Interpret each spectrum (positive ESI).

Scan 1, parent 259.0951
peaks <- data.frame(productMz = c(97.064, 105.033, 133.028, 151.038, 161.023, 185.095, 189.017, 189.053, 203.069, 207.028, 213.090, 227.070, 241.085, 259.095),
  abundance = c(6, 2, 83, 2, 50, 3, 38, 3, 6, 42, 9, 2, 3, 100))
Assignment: Low-mass fragments fit 97.064 C6H9O+. Formula: undetermined. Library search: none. RT 8.8 min.

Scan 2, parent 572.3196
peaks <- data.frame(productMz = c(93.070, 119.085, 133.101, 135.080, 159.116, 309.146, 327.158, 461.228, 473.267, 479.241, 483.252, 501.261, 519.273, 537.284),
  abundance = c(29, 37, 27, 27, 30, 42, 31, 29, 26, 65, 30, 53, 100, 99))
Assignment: Low-mass fragments fit 159.116 C12H15+, 135.080 C9H11O+, 133.101 C10H13+, 119.085 C9H11+, 93.070 C7H9+. Formula: undetermined. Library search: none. RT 9.2 min.

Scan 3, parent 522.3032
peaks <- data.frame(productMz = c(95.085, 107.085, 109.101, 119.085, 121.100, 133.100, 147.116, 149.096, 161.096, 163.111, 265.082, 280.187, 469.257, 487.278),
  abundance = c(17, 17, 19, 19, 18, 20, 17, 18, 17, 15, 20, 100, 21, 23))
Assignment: Low-mass fragments fit 163.111 C11H15O+, 149.096 C10H13O+, 147.116 C11H15+, 133.100 C10H13+, 121.100 C9H13+, 119.085 C9H11+, 109.101 C8H13+, 107.085 C8H11+, 95.085 C7H11+. Formula: undetermined. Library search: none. RT 9.1 min.

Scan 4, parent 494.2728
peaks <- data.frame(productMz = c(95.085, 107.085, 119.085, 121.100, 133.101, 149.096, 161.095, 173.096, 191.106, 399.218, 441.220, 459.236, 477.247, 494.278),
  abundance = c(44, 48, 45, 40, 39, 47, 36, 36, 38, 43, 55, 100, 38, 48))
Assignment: Low-mass fragments fit 149.096 C10H13O+, 133.101 C10H13+, 121.100 C9H13+, 119.085 C9H11+, 107.085 C8H11+, 95.085 C7H11+. Formula: undetermined. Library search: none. RT 8.6 min.

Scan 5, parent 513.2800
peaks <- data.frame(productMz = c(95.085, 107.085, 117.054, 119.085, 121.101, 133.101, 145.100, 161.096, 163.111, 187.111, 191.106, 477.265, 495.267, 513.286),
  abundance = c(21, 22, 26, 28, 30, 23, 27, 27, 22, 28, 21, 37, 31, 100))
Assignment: Low-mass fragments fit 163.111 C11H15O+, 145.100 C11H13+, 133.101 C10H13+, 121.101 C9H13+, 119.085 C9H11+, 117.054 C5H9O3+, 107.085 C8H11+, 95.085 C7H11+. Formula: undetermined. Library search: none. RT 9.6 min.

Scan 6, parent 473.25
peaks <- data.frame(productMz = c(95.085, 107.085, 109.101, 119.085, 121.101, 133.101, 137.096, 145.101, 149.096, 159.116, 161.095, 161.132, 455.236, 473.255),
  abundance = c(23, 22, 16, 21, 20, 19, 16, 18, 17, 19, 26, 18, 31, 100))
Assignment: Low-mass fragments fit 161.132 C12H17+, 159.116 C12H15+, 149.096 C10H13O+, 145.101 C11H13+, 137.096 C9H13O+, 133.101 C10H13+, 121.101 C9H13+, 119.085 C9H11+, 109.101 C8H13+, 107.085 C8H11+, 95.085 C7H11+. Formula: undetermined. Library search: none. RT 9.4 min.

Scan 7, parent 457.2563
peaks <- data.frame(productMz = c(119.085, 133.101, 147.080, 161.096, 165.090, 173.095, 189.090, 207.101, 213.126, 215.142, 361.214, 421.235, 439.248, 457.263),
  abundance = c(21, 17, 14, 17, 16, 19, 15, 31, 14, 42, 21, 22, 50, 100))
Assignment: Low-mass fragments fit 165.090 C10H13O2+, 133.101 C10H13+, 119.085 C9H11+. Formula: undetermined. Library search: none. RT 8.9 min.

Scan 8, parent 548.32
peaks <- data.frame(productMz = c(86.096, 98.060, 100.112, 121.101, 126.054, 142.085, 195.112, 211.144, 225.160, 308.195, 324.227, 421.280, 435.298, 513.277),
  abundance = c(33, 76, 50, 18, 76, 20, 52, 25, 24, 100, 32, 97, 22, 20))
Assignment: Low-mass fragments fit 142.085 C7H12NO2+, 126.054 C6H8NO2+, 121.101 C9H13+, 100.112 C6H14N+, 98.060 C5H8NO+, 86.096 C5H12N+. Commonly read as 86.096 (leucine or isoleucine immonium), though other structures fit. Formula: undetermined. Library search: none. RT 9.3 min.

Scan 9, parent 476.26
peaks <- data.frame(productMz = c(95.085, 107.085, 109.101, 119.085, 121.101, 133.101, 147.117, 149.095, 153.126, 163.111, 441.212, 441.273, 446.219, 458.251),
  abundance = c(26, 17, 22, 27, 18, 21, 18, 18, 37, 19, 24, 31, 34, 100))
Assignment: Low-mass fragments fit 163.111 C11H15O+, 153.126 C10H17O+, 149.095 C10H13O+, 147.117 C11H15+, 133.101 C10H13+, 121.101 C9H13+, 119.085 C9H11+, 109.101 C8H13+, 107.085 C8H11+, 95.085 C7H11+. Formula: undetermined. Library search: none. RT 9.6 min.

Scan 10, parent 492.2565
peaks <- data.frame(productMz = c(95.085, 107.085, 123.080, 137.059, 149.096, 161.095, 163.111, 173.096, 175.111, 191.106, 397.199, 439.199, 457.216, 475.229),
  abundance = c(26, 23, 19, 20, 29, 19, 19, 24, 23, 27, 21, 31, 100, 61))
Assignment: Low-mass fragments fit 163.111 C11H15O+, 149.096 C10H13O+, 123.080 C8H11O+, 107.085 C8H11+, 95.085 C7H11+. Formula: undetermined. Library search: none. RT 8.5 min.

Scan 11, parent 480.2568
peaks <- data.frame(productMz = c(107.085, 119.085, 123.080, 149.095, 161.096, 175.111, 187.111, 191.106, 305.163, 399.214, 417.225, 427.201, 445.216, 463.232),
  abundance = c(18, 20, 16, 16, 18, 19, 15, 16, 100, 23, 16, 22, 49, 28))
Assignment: Low-mass fragments fit 149.095 C10H13O+, 123.080 C8H11O+, 119.085 C9H11+, 107.085 C8H11+. Formula: undetermined. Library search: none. RT 8.5 min.

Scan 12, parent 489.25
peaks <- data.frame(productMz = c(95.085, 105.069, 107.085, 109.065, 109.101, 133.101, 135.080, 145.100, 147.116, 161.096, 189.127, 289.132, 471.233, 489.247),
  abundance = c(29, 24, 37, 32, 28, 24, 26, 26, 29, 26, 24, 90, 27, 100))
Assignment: Low-mass fragments fit 147.116 C11H15+, 145.100 C11H13+, 135.080 C9H11O+, 133.101 C10H13+, 109.101 C8H13+, 109.065 C7H9O+, 107.085 C8H11+, 105.069 C8H9+, 95.085 C7H11+. Formula: undetermined. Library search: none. RT 8.5 min.

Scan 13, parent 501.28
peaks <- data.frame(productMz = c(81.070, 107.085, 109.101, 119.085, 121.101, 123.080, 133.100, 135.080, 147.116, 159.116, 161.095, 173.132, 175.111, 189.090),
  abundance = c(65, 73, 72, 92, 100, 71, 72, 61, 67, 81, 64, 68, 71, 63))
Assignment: Low-mass fragments fit 173.132 C13H17+, 159.116 C12H15+, 147.116 C11H15+, 135.080 C9H11O+, 133.100 C10H13+, 123.080 C8H11O+, 121.101 C9H13+, 119.085 C9H11+, 109.101 C8H13+, 107.085 C8H11+, 81.070 C6H9+. Formula: undetermined. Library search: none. RT 9.2 min.

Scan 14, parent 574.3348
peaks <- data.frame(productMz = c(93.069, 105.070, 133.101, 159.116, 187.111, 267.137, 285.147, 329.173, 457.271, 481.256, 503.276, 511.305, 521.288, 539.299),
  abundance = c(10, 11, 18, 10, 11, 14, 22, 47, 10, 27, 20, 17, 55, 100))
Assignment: Low-mass fragments fit 159.116 C12H15+, 133.101 C10H13+, 105.070 C8H9+, 93.069 C7H9+. Formula: undetermined. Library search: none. RT 9.6 min.

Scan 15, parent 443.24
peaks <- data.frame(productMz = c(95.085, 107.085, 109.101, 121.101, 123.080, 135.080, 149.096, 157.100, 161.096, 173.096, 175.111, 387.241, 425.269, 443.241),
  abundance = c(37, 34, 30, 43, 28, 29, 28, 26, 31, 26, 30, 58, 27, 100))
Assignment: Low-mass fragments fit 157.100 C12H13+, 149.096 C10H13O+, 135.080 C9H11O+, 123.080 C8H11O+, 121.101 C9H13+, 109.101 C8H13+, 107.085 C8H11+, 95.085 C7H11+. Formula: undetermined. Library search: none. RT 9.5 min.

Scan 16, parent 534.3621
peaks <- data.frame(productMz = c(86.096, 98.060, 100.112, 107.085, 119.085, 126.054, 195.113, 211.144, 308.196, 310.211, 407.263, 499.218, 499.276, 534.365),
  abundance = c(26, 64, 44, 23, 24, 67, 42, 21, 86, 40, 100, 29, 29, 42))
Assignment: Low-mass fragments fit 126.054 C6H8NO2+, 119.085 C9H11+, 107.085 C8H11+, 100.112 C6H14N+, 98.060 C5H8NO+, 86.096 C5H12N+. Commonly read as 86.096 (leucine or isoleucine immonium), though other structures fit. Formula: undetermined. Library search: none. RT 8.6 min.

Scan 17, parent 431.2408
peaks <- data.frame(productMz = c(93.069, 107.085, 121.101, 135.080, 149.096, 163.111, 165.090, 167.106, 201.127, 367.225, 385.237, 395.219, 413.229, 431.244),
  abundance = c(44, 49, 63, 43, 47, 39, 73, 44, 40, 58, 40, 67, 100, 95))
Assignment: Low-mass fragments fit 163.111 C11H15O+, 149.096 C10H13O+, 135.080 C9H11O+, 121.101 C9H13+, 107.085 C8H11+, 93.069 C7H9+. Formula: undetermined. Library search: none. RT 9.7 min.

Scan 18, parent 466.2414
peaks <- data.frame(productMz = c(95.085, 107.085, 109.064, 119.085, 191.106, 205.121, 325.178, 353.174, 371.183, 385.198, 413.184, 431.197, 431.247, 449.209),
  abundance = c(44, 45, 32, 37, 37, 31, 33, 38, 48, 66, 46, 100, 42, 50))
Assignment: Low-mass fragments fit 119.085 C9H11+, 109.064 C7H9O+, 107.085 C8H11+, 95.085 C7H11+. Formula: undetermined. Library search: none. RT 8.6 min.

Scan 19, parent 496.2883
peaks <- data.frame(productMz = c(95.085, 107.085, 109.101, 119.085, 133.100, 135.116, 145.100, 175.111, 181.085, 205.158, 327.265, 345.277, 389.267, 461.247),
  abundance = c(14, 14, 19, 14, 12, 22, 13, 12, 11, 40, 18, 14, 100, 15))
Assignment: Low-mass fragments fit 145.100 C11H13+, 135.116 C10H15+, 133.100 C10H13+, 119.085 C9H11+, 109.101 C8H13+, 107.085 C8H11+, 95.085 C7H11+. Formula: undetermined. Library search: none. RT 9.7 min.

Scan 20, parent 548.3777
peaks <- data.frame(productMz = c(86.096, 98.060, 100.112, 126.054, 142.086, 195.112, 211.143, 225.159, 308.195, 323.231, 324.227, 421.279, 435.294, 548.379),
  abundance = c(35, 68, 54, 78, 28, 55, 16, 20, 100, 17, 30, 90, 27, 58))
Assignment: Low-mass fragments fit 142.086 C7H12NO2+, 126.054 C6H8NO2+, 100.112 C6H14N+, 98.060 C5H8NO+, 86.096 C5H12N+. Commonly read as 86.096 (leucine or isoleucine immonium), though other structures fit. Formula: undetermined. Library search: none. RT 9.2 min.

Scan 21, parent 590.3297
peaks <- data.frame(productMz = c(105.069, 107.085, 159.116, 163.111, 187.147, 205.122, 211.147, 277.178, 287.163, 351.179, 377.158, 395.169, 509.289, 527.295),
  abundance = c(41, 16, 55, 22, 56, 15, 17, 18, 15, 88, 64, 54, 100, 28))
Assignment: Low-mass fragments fit 163.111 C11H15O+, 159.116 C12H15+, 107.085 C8H11+, 105.069 C8H9+. Formula: undetermined. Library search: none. RT 9.6 min.

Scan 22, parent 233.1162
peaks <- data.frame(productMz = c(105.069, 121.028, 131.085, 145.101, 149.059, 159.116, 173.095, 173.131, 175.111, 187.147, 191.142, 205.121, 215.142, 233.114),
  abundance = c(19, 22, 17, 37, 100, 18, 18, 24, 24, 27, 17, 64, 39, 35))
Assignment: Low-mass fragments fit 173.131 C13H17+, 159.116 C12H15+, 145.101 C11H13+, 131.085 C10H11+, 105.069 C8H9+. Formula: undetermined. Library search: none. RT 9.7 min.

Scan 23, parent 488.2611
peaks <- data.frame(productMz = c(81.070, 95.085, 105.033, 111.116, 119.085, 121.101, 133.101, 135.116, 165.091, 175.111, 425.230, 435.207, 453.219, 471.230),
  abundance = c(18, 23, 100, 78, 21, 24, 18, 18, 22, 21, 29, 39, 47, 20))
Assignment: Low-mass fragments fit 165.091 C10H13O2+, 135.116 C10H15+, 133.101 C10H13+, 121.101 C9H13+, 119.085 C9H11+, 111.116 C8H15+, 95.085 C7H11+, 81.070 C6H9+. Formula: undetermined. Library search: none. RT 9.4 min.

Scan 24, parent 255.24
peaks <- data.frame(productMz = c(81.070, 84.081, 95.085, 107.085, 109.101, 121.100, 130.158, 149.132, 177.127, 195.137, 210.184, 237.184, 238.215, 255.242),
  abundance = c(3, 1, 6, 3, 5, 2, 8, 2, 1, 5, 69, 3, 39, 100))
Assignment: Low-mass fragments fit 130.158 C8H20N+. Formula: undetermined. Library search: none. RT 9.3 min.

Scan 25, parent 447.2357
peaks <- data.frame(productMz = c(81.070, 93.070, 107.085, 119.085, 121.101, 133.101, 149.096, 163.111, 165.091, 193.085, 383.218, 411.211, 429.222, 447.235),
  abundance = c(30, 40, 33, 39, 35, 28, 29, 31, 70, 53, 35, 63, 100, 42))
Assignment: Low-mass fragments fit 165.091 C10H13O2+, 163.111 C11H15O+, 149.096 C10H13O+, 133.101 C10H13+, 121.101 C9H13+, 119.085 C9H11+, 107.085 C8H11+, 93.070 C7H9+, 81.070 C6H9+. Formula: undetermined. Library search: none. RT 9.4 min.

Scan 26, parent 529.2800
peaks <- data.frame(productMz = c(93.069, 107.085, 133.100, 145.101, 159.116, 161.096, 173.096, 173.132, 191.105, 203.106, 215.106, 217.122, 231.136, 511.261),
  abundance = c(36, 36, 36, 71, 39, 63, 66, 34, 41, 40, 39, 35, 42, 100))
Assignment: Low-mass fragments fit 173.132 C13H17+, 159.116 C12H15+, 145.101 C11H13+, 133.100 C10H13+, 107.085 C8H11+, 93.069 C7H9+. Formula: undetermined. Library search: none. RT 8.9 min.

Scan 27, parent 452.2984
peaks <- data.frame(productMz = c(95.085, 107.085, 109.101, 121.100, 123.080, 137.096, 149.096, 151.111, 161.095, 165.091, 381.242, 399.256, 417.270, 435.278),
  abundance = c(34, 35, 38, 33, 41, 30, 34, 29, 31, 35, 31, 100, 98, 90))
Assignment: Low-mass fragments fit 165.091 C10H13O2+, 151.111 C10H15O+, 149.096 C10H13O+, 137.096 C9H13O+, 123.080 C8H11O+, 121.100 C9H13+, 109.101 C8H13+, 107.085 C8H11+, 95.085 C7H11+. Formula: undetermined. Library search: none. RT 9.1 min.

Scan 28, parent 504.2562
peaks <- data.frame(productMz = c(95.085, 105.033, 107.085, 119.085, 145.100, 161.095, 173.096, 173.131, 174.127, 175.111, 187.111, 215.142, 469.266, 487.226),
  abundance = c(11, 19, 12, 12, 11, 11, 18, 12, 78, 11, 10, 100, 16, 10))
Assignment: Low-mass fragments fit 174.127 C12H16N+, 173.131 C13H17+, 145.100 C11H13+, 119.085 C9H11+, 107.085 C8H11+, 95.085 C7H11+. Formula: undetermined. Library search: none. RT 9.2 min.

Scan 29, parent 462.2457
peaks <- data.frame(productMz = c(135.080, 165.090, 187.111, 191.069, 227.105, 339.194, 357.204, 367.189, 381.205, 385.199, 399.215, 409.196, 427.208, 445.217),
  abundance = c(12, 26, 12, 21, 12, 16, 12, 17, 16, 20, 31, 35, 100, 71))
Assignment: Low-mass fragments fit 165.090 C10H13O2+, 135.080 C9H11O+. Formula: undetermined. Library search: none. RT 8.8 min.

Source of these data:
Source given for the study: environmental samples
Mass spectrometer: Q Exactive
Method: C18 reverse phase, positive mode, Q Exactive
Extract: solid phase extraction (PPL), methanol
Material: soil dissolved organic matter
Setting: Amazon rain-forest soil
Dataset: Soil DOM
Tags: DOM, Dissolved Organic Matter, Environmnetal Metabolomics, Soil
